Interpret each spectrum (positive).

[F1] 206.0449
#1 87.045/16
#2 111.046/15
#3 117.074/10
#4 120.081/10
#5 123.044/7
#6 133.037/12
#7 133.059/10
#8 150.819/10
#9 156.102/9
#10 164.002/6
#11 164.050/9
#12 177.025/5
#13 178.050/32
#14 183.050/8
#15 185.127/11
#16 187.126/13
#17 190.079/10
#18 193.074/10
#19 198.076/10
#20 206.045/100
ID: Precursor loses CO to 178.050. Fragments with one fitting formula: 123.044 C7H7O2+, 87.045 C4H7O2+. Formula: undetermined. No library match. Elutes at 102 s.

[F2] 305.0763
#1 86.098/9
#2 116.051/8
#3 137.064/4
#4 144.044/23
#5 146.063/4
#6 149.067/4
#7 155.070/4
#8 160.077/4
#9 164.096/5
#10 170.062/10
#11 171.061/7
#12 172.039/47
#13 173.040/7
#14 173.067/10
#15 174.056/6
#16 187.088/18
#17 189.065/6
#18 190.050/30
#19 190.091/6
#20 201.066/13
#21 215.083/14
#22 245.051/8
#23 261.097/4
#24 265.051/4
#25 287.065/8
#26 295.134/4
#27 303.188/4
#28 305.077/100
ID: Tentative composition C14H13N2O6+. This scan alone may not settle the call. Elutes at 106 s.

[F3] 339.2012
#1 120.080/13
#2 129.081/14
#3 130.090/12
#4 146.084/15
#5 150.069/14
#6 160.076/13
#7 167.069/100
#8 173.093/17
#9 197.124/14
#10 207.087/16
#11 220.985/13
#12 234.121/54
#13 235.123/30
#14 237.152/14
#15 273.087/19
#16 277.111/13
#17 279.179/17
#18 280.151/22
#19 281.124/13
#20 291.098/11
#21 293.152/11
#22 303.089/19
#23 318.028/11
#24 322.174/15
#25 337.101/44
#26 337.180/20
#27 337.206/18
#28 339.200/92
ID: Precursor loses NH3 to 322.174, C2H4O2 to 279.179. Fragments with one fitting formula: 120.080 C8H10N+. Formula: undetermined. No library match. Elutes at 112 s.

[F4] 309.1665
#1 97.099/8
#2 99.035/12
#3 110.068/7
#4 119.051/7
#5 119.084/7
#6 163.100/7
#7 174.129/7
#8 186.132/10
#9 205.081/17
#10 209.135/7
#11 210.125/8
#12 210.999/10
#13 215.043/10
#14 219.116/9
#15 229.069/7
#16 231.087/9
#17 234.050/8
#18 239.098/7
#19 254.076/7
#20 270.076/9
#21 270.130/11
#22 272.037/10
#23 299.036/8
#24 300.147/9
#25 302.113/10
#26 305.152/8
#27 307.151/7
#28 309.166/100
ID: Tentative composition C15H26NaO5+. Another ion of the same compound would help confirm this. Elutes at 125 s.

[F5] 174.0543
#1 99.043/4
#2 104.011/5
#3 128.046/8
#4 131.950/3
#5 132.002/7
#6 132.043/5 (C8H6NO+ loss of C2H2O)
#7 132.970/6
#8 137.062/5
#9 146.030/8
#10 146.059/100 (C9H8NO+ loss of CO)
#11 147.064/17
#12 150.013/11
#13 159.018/4
#14 160.056/4
#15 170.982/5
#16 174.054/5 (C10H8NO2+ (precursor))
ID: C10H8NO2+; most likely C10H7NO2 as [M+H]+. No structure assigned. This scan alone may not settle the call. Confidence 0.77. Elutes at 130 s.
Candidates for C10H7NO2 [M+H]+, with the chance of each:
  2-quinolinecarboxylic acid, O=C(O)c1ccc2ccccc2n1 (0.34)
  none of these (0.66)

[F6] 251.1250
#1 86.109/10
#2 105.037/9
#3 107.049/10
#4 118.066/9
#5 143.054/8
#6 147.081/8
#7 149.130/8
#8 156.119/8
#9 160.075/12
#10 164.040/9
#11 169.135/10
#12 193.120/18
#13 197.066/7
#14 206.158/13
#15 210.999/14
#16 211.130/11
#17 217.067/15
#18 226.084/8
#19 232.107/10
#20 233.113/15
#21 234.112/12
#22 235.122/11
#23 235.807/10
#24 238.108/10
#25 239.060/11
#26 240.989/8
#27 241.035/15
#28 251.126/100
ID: Tentative composition C12H20NaO4+. Elutes at 132 s.

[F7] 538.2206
#1 138.059/4
#2 146.167/5
#3 156.077/4 (C6H10N3O2+)
#4 165.054/4 (C9H9O3+)
#5 203.003/4
#6 206.120/27 (C9H20NO2S+)
#7 213.122/10 (C10H17N2O3+)
#8 220.092/4
#9 222.113/23 (C12H16NO3+)
#10 223.136/7 (C10H23O3S+)
#11 256.974/4 (C9H5O7S+)
#12 277.195/6 (C21H25+)
#13 292.201/4 (C16H26N3O2+)
#14 293.185/10 (C16H25N2O3+)
#15 294.216/17 (C16H28N3O2+)
#16 295.223/5
#17 302.065/15
#18 310.210/9 (C16H28N3O3+)
#19 313.067/5 (C12H13N2O8+)
#20 340.049/4
#21 395.477/8
#22 458.265/100 (C25H36N3O5+ loss of SO3)
#23 459.272/14
#24 498.501/7
#25 519.013/4
#26 535.269/4
#27 536.235/6
#28 538.223/43 (C25H36N3O8S+ (precursor))
ID: C25H36N3O8S+; most likely C25H35N3O8S as [M+H]+. No structure assigned. Confidence 0.81. Elutes at 135 s.

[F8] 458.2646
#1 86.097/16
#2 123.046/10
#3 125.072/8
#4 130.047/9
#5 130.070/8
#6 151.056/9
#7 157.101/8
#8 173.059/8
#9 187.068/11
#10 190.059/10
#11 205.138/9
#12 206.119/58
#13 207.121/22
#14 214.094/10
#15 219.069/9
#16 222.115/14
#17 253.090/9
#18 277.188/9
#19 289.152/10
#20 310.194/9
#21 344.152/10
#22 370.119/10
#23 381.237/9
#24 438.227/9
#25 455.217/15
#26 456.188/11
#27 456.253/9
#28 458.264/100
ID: Ion formula C25H36N3O5+; adduct and structure open. This scan alone may not settle the call. Elutes at 135 s.

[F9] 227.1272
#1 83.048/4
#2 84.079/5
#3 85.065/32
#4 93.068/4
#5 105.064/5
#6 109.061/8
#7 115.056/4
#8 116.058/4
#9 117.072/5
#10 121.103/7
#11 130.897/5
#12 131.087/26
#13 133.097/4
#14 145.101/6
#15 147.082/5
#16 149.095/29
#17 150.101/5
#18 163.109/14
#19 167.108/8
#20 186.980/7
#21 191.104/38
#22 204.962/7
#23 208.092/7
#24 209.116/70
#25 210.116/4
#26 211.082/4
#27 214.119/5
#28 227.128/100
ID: Ion formula C12H19O4+; adduct and structure open. This scan alone may not settle the call. Elutes at 137 s.

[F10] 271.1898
#1 81.068/8
#2 91.054/8 (C7H7+)
#3 109.101/12 (C8H13+)
#4 119.084/31
#5 121.099/12
#6 123.117/19 (C9H15+)
#7 130.062/9
#8 133.100/11 (C10H13+)
#9 145.101/10 (C11H13+)
#10 163.077/9
#11 173.132/25 (C13H17+ loss of C2H10O4)
#12 175.109/19
#13 175.150/43
#14 189.160/13
#15 191.071/19
#16 205.161/12
#17 209.150/9
#18 217.158/20 (C15H21O+ loss of 3 H2O)
#19 223.133/15 (C13H19O3+ loss of C2H8O)
#20 223.168/100 (C14H23O2+ loss of CH4O2)
#21 224.169/30
#22 225.113/11
#23 235.168/81 (C15H23O2+ loss of 2 H2O)
#24 236.169/29
#25 241.179/34 (C14H25O3+ loss of CH2O)
#26 249.967/8
#27 252.086/14
#28 253.179/46 (C15H25O3+ loss of H2O)
ID: C15H27O4+; most likely C15H26O4 as [M+H]+. No structure assigned. Confidence 0.78. Elutes at 139 s.

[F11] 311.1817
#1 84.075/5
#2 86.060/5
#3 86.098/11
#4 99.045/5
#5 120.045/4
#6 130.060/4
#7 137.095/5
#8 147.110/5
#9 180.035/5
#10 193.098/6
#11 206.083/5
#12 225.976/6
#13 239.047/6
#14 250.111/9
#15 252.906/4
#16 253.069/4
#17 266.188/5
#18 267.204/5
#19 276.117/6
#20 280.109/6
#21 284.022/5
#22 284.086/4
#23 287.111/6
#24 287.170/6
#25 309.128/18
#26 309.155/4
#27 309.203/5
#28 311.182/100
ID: Fragments with one fitting formula: 86.060 C4H8NO+. Formula: undetermined. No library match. Elutes at 139 s.

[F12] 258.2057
#1 109.103/1
#2 121.098/1
#3 123.080/1
#4 124.100/1
#5 139.110/1
#6 173.039/1
#7 183.082/1
#8 205.083/1
#9 207.104/1
#10 213.114/1
#11 218.069/1
#12 221.154/1
#13 222.185/8 (C14H24NO+ loss of 2 H2O)
#14 227.088/1
#15 228.978/1
#16 231.997/1
#17 236.114/1
#18 237.075/1
#19 238.021/1
#20 240.196/23 (C14H26NO2+ loss of H2O)
#21 241.202/1
#22 242.201/1
#23 258.205/100 (C14H28NO3+ (precursor))
ID: C14H28NO3+; most likely C14H27NO3 as [M+H]+. No structure assigned. This scan alone may not settle the call. Confidence 0.78. Elutes at 140 s.

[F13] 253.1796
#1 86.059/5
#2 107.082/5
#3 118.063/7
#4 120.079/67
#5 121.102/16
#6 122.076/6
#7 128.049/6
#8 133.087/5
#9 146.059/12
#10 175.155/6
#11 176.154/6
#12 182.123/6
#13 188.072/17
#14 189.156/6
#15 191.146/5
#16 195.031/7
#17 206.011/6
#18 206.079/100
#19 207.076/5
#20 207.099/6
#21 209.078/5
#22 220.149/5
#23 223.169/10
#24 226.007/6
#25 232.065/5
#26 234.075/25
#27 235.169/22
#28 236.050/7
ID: Precursor loses H2O to 235.169, CH2O to 223.169. Formula: undetermined. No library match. Elutes at 140 s.

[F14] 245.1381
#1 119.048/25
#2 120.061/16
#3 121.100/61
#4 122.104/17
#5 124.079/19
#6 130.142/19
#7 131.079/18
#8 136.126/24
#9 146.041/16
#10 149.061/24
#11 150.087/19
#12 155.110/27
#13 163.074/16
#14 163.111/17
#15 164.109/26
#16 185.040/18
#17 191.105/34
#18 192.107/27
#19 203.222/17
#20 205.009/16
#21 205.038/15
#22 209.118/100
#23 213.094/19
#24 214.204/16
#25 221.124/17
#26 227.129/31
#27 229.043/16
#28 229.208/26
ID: Precursor loses 2 H2O to 209.118. Formula: undetermined. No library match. Elutes at 144 s.

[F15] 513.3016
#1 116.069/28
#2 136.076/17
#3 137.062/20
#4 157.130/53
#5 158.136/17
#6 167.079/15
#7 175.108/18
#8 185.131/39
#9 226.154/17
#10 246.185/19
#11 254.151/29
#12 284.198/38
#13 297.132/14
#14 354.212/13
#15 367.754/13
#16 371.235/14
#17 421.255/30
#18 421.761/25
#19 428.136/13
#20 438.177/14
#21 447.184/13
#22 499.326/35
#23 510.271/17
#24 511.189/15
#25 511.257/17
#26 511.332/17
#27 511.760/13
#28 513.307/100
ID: Fragments with one fitting formula: 136.076 C8H10NO+. Formula: undetermined. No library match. Elutes at 146 s.

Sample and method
Species: Mus musculus
MS platform: Bruker impact HD (Q-TOF)
Sample: time: embryonic day 17.5; material: feces
Project: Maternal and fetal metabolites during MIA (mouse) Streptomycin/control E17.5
